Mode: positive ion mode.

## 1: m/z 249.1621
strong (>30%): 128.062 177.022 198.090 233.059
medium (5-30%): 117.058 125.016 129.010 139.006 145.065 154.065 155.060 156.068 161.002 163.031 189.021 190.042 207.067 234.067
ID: No confident match or formula. The spectrum may be mixed. Retention time: 1.0 min. CE 57.

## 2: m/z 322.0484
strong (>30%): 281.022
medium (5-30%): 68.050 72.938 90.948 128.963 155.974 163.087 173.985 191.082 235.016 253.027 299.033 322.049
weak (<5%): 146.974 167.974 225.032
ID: Likely iron adduct ion: FeC12H16N3O4+. Retention time: 1.1 min. CE 57.

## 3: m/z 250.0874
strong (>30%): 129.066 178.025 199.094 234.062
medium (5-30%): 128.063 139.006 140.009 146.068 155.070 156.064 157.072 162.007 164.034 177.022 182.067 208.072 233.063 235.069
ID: Fragments with one fitting formula: 155.070 C8H11O3+. The spectrum may be mixed. Retention time: 1.1 min. CE 57.

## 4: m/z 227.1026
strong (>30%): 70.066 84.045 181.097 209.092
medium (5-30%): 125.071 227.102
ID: [M+H]+ of C10H14N2O4; a weak lead is Cyclo(Pro-Glu), O=C(O)CCC1NC(=O)C2CCCN2C1=O or something close to it. Retention time: 1.1 min. CE 57.
Ranked candidates for C10H14N2O4 [M+H]+: Cyclo(Pro-Glu), O=C(O)CCC1NC(=O)C2CCCN2C1=O, p=0.63 | CC(C(=O)O)N1CC(=O)N2CCCC2C1=O, p=0.04 | something else, p=0.33
Assigned peaks: 70.066 = C4H8N+ loss of C6H7NO4 | 84.045 = C4H6NO+ loss of C6H9NO3 | 125.071 = C6H9N2O+ loss of C4H6O3 | 181.097 = C9H13N2O2+ loss of CH2O2 | 209.092 = C10H13N2O3+ loss of H2O | 227.102 = precursor

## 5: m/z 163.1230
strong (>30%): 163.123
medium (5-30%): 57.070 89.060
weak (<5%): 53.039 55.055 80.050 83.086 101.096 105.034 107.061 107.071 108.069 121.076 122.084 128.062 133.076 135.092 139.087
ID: Composition C10H15N2+; not identified further. The spectrum may be mixed. Retention time: 1.1 min. CE 57.
Ranked candidates for C10H14N2 [M+H]+: CC(C)=Cc1nc(C)cnc1C (in silico), p=0.05 | 3,5-dimethyl-2-(2-methylprop-1-enyl)pyrazine, CC(C)=Cc1ncc(C)nc1C, p=0.04 | CC(C)=Cc1cnc(C)c(C)n1 (in silico), p=0.03 | something else, p=0.88
Assigned peaks: 53.039 = C4H5+ loss of C6H10N2 | 55.055 = C4H7+ loss of C6H8N2 | 57.070 = C4H9+ loss of C6H6N2 | 80.050 = C5H6N+ loss of C5H9N | 83.086 = C6H11+ loss of C4H4N2 | 107.061 = C6H7N2+ loss of C4H8 | 108.069 = C6H8N2+• | 121.076 = C7H9N2+ loss of C3H6 | 122.084 = C7H10N2+• | 133.076 = C8H9N2+ loss of C2H6 | 135.092 = C8H11N2+ loss of C2H4 | 163.123 = precursor

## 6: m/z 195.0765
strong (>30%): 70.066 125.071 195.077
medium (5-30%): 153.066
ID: [M+H-H2O]+ of C9H12N2O4; a weak lead is O=C(O)CC1NC(=O)C2CCCN2C1=O or something close to it. Retention time: 1.2 min. CE 57.
Ranked candidates for C9H12N2O4 [M+H-H2O]+: O=C(O)CC1NC(=O)C2CCCN2C1=O, p=0.61 | something else, p=0.39
Assigned peaks: 70.066 = C4H8N+ loss of C5H3NO3 | 125.071 = C6H9N2O+ loss of C3H2O2 | 153.066 = C7H9N2O2+ loss of C2H2O | 195.077 = precursor

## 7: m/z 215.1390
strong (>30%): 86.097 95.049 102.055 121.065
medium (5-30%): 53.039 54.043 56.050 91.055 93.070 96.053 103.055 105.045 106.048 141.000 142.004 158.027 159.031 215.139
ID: Ion C10H19N2O3+, likely [M+H]+ of C10H18N2O3; structure open. A better scan would help confirm this. The spectrum may be mixed. Retention time: 1.2 min. CE 57.
Assigned peaks: 53.039 = C4H5+ loss of C6H14N2O3 | 56.050 = C3H6N+ loss of C7H13NO3 | 86.097 = C5H12N+ loss of C5H7NO3 | 91.055 = C7H7+ loss of C3H12N2O3 | 93.070 = C7H9+ loss of C3H10N2O3 | 95.049 = C6H7O+ loss of C4H12N2O2 | 102.055 = C4H8NO2+ loss of C6H11NO | 103.055 = C8H7+ loss of C2H12N2O3 | 105.045 = C6H5N2+ loss of C4H14O3 | 121.065 = C8H9O+ loss of C2H10N2O2 | 215.139 = precursor

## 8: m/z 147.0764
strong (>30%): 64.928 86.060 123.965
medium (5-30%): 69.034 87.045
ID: [M+H]+ of C5H10N2O3; best candidate, uncertain: 4-Ureido-butyric acid, NC(=O)NCCCC(=O)O. Retention time: 1.2 min. CE 57.
Ranked candidates for C5H10N2O3 [M+H]+: 4-Ureido-butyric acid, NC(=O)NCCCC(=O)O, p=0.50 | something else, p=0.50
Assigned peaks: 69.034 = C4H5O+ loss of CH6N2O2 | 86.060 = C4H8NO+ loss of CH3NO2 | 87.045 = C4H7O2+ loss of CH4N2O

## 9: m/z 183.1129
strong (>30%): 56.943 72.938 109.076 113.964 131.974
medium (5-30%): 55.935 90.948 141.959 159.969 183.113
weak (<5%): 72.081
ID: Best ion formula, uncertain: C9H15N2O2+. May be an in-source fragment. Much of the strong signal is not assigned to this ion. The spectrum may be mixed. Retention time: 1.2 min. CE 57.

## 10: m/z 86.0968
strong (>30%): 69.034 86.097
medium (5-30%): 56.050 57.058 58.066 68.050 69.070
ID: Composition C5H12N+; not identified further. The spectrum may be mixed. Retention time: 1.3 min. CE 57.

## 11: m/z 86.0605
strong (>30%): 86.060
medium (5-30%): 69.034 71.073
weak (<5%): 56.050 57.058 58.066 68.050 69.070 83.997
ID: Losses from the precursor: NH3 to 69.034, CH2O to 56.050. Fragments with one fitting formula: 69.034 C4H5O+, 68.050 C4H6N+, 58.066 C3H8N+. Retention time: 1.3 min. CE 57.

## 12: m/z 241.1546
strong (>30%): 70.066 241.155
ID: Ion C12H21N2O3+, likely [M+H]+ of C12H20N2O3; structure open. Likely class: Carboxylic acids and derivatives. Retention time: 1.3 min. CE 57.
Ranked candidates for C12H20N2O3 [M+H]+: O=C(NC1(C(=O)O)CCCCC1)C1CCCN1, p=0.41 | something else, p=0.59
Assigned peaks: 70.066 = C4H8N+ loss of C8H13NO3 | 241.155 = precursor

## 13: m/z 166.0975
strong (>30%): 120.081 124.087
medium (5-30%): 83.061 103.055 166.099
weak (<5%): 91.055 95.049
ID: Ion C8H12N3O+, likely [M+H]+ of C8H11N3O; structure open. The spectrum may be mixed. Retention time: 1.3 min. CE 57.

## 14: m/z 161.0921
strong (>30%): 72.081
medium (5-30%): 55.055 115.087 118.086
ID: [M+H]+ of C6H12N2O3, probably N-carbamoyl-valine, CC(C)C(NC(N)=O)C(=O)O. Likely class: Carboxylic acids and derivatives. Retention time: 1.3 min. CE 57.
Ranked candidates for C6H12N2O3 [M+H]+: N-carbamoyl-valine, CC(C)C(NC(N)=O)C(=O)O, p=0.80 | something else, p=0.20
Assigned peaks: 55.055 = C4H7+ loss of C2H6N2O3 | 72.081 = C4H10N+ valine immonium | 115.087 = C5H11N2O+ loss of CH2O2 | 118.086 = C5H12NO2+ loss of HNCO

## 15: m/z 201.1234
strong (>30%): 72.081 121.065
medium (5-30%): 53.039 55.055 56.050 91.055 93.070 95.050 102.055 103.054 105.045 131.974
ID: [M+H]+ of C9H16N2O3; a weak lead is 1-(2-amino-3-methylbutanoyl)azetidine-2-carboxylic acid, CC(C)C(N)C(=O)N1CCC1C(=O)O or something close to it. The spectrum may be mixed. Retention time: 1.4 min. CE 57.
Ranked candidates for C9H16N2O3 [M+H]+: 1-(2-amino-3-methylbutanoyl)azetidine-2-carboxylic acid, CC(C)C(N)C(=O)N1CCC1C(=O)O, p=0.54 | something else, p=0.46
Assigned peaks: 53.039 = C4H5+ loss of C5H12N2O3 | 55.055 = C4H7+ loss of C5H10N2O3 | 56.050 = C3H6N+ loss of C6H11NO3 | 72.081 = C4H10N+ loss of C5H7NO3 | 91.055 = C7H7+ loss of C2H10N2O3 | 93.070 = C7H9+ loss of C2H8N2O3 | 95.050 = C6H7O+ loss of C3H10N2O2 | 102.055 = C4H8NO2+ loss of C5H9NO | 103.054 = C8H7+ loss of CH10N2O3 | 105.045 = C6H5N2+ loss of C3H12O3 | 121.065 = C8H9O+ loss of CH8N2O2

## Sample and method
Acquired on: Thermo Q Exactive HF hybrid Orbitrap
Preparation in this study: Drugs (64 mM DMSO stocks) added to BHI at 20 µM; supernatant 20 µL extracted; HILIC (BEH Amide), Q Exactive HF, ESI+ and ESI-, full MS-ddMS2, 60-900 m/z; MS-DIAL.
Run details: dose: 20 µM; medium: Brain Heart Infusion; run type: medium control; material: bacterial growth medium; sample source: bacterial growth media
Data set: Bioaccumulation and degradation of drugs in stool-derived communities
